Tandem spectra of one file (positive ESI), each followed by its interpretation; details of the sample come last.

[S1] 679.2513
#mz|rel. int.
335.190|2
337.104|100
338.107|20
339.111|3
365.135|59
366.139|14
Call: Tentative composition C38H40NaO10+. This ion alone may not settle the call. Estimated probability 0.55. It comes off at 6.6 min.

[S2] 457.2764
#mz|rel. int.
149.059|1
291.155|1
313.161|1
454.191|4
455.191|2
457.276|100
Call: Ion formula C22H42NaO8+; adduct and structure open. A better scan would help confirm this. It comes off at 6.7 min.

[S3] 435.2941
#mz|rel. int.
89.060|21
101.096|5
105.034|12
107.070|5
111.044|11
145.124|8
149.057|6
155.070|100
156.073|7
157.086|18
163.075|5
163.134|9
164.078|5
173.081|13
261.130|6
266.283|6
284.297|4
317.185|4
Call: Likely Bis[2-(2-butoxyethoxy)ethyl] hexandioate, CCCCOCCOCCOC(=O)CCCCC(=O)OCCOCCOCCCC (C22H42O8, [M+H]+). Estimated probability 0.73. It comes off at 6.7 min.
Ranked candidates for C22H42O8 [M+H]+: Bis[2-(2-butoxyethoxy)ethyl] hexandioate, CCCCOCCOCCOC(=O)CCCCC(=O)OCCOCCOCCCC, p=0.73; bis[2-[2-(2-methylpropoxy)ethoxy]ethyl] hexanedioate, CC(C)COCCOCCOC(=O)CCCCC(=O)OCCOCCOCC(C)C, p=0.05; not listed, p=0.22
Assigned peaks: 173.081 = C8H13O4+; 163.134 = C8H19O3+ (*OCCOCCOCCCC); 163.075 = C10H11O2+; 157.086 = C8H13O3+; 155.070 = C8H11O3+; 145.124 = C8H17O2+ (*CCOCCOCCCC); 111.044 = C6H7O2+; 107.070 = C4H11O3+; 105.034 = C7H5O+; 101.096 = C6H13O+ (*CCOCCCC); 89.060 = C4H9O2+

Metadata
Organism: Homo sapiens
Acquired on: maXis
Preparation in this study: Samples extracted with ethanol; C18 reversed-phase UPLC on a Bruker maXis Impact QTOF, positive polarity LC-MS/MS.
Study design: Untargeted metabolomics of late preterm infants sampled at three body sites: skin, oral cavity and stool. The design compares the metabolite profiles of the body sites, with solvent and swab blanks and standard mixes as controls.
Clinical group: healthy late preterm infant
Material: feces
Method: C18 RP-UPLC maXis Impact positive mode
